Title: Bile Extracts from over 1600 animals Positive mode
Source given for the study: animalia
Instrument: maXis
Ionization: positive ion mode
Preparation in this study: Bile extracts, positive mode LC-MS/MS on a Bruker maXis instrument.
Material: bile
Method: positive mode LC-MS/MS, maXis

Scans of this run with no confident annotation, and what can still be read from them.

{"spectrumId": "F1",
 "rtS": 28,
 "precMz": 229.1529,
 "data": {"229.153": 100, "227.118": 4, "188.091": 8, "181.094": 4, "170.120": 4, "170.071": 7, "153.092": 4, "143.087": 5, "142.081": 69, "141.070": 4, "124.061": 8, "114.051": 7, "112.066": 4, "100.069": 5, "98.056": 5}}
Ion formula C11H21N2O3+; adduct and structure open. This scan alone may not settle the call.

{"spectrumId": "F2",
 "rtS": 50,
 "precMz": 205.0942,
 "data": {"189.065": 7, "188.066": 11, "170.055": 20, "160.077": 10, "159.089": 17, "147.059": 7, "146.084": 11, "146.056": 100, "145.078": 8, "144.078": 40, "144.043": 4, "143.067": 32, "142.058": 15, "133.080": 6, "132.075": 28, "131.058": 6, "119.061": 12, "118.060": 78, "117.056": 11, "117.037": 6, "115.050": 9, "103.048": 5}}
Best ion formula, uncertain: C9H14N2NaO2+. This ion alone may not settle the call.

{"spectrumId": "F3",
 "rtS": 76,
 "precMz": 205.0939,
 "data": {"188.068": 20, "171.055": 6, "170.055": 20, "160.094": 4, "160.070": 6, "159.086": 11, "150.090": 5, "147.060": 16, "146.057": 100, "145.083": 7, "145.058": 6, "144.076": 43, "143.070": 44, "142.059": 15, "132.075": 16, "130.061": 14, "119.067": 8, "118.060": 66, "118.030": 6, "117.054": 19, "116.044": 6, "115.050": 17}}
Losses from the precursor: NH3 to 188.068.

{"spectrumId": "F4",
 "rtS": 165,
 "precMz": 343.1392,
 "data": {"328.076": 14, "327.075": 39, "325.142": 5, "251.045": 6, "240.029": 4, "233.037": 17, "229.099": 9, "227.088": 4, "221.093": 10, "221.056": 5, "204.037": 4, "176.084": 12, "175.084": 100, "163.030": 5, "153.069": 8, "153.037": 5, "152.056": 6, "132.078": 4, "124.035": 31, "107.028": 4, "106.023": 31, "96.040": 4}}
[M+H]+ of C17H18N4O4; best candidate, uncertain: 2,5-bis(pyridine-3-carbonylamino)pentanoic acid, O=C(NCCCC(NC(=O)c1cccnc1)C(=O)O)c1cccnc1. This scan alone may not settle the call. Confidence 0.64.
Annotated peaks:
- m/z 153.069 C12H9+
- m/z 221.056 C10H9N2O4+
- m/z 221.093 C11H13N2O3+
- m/z 229.099 C13H13N2O2+
Candidates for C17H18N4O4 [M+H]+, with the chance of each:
- 2,5-bis(pyridine-3-carbonylamino)pentanoic acid, O=C(NCCCC(NC(=O)c1cccnc1)C(=O)O)c1cccnc1 64%
- not listed 36%

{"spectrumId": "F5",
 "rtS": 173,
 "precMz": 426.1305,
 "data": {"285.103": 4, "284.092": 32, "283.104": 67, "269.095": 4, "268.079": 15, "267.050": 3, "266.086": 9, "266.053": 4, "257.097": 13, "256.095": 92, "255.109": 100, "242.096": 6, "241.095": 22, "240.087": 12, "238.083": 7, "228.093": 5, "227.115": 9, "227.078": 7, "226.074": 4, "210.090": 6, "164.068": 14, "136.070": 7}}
Tentative formulas, best first: C18H24N3O7S+ (97% of fragment height); C20H25ClNO7+ (97% of fragment height); C21H20N3O7+ (97% of fragment height).

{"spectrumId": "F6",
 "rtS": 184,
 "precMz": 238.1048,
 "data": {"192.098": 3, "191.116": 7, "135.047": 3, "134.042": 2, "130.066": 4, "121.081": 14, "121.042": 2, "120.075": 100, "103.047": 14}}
Ion formula C12H16NO4+; adduct and structure open. This scan alone may not settle the call. Some main peaks are unassigned, so the spectrum may be mixed.

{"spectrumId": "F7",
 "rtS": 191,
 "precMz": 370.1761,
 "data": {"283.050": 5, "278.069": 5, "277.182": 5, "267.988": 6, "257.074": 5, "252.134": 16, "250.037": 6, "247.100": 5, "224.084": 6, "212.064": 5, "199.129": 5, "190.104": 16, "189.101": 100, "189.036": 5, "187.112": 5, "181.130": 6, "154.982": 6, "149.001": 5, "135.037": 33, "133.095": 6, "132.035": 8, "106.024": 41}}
C20H24N3O4+; most likely C20H23N3O4 as [M+H]+. No structure assigned. This scan alone may not settle the call. Confidence 0.82.
Annotated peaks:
- m/z 187.112 C13H15O+
- m/z 189.101 C11H13N2O+
- m/z 252.134 C12H18N3O3+

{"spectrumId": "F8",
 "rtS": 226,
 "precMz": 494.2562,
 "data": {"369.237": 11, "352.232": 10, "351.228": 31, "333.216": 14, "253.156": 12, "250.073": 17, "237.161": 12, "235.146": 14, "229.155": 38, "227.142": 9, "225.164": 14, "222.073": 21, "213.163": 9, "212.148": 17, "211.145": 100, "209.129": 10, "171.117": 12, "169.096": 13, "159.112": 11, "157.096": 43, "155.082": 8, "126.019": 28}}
Best ion formula, uncertain: C26H40NO6S+. This scan alone may not settle the call. Some main peaks are unassigned, so the spectrum may be mixed.
